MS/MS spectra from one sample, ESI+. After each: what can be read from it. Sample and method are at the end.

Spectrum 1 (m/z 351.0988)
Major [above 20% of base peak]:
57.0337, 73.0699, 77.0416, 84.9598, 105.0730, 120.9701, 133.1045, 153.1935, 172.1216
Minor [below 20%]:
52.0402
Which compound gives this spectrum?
Composition C19H20KO4+; not identified further. This ion alone may not settle the call. Observed at 568 s. Collision energy 60.

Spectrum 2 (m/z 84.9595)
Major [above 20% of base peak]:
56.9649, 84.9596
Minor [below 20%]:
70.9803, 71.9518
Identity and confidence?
Reads as inorganic or metal-containing ion. Observed at 569 s. Collision energy 60.

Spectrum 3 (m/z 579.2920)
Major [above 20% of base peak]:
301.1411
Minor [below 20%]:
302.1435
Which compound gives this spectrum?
Tentative composition C32H44NaO8+. Observed at 570 s. Collision energy 60.

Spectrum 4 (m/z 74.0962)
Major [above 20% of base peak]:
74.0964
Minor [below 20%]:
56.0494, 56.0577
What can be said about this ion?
Composition C4H12N+; not identified further. This scan alone may not settle the call. Observed at 571 s. Collision energy 60.

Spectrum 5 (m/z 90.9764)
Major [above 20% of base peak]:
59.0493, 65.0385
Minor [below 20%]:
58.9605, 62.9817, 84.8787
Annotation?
Losses from the precursor: CO to 62.9817. Observed at 571 s. Collision energy 60.

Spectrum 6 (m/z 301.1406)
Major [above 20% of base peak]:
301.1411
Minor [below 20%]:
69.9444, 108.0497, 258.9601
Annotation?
Tentative composition C16H22NaO4+. Possibly formed in the source. Observed at 572 s. Collision energy 60.

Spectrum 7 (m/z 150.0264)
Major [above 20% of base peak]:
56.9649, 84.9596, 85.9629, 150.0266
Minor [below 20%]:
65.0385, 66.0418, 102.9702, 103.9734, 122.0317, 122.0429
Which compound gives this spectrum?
Reads as inorganic or metal-containing ion. The spectrum may be mixed. Observed at 572 s. Collision energy 60.

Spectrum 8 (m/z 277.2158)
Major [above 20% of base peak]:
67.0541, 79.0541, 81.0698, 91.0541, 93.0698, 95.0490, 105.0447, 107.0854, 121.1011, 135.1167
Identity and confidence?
Assigned ions: 93.0698 C7H9+, 91.0541 C7H7+, 79.0541 C6H7+, 67.0541 C5H7+. A weak lead: FA 18:3;O, C18H30O3, [M+H-H2O]+. Observed at 575 s. Collision energy 60.

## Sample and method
Instrument: Thermo Q Exactive Orbitrap
Sample: run type: pooled QC; method: positive mode; chromatography: Reversed phase; ACQUITY UPLC BEH C18 (100 x 2.1mm,1.7um); material: Plant
Data set: Untargeted metabolomics of Quercus ilex seedlings under drought and Phytophthora cinnamomi inoculation stresses
Accession: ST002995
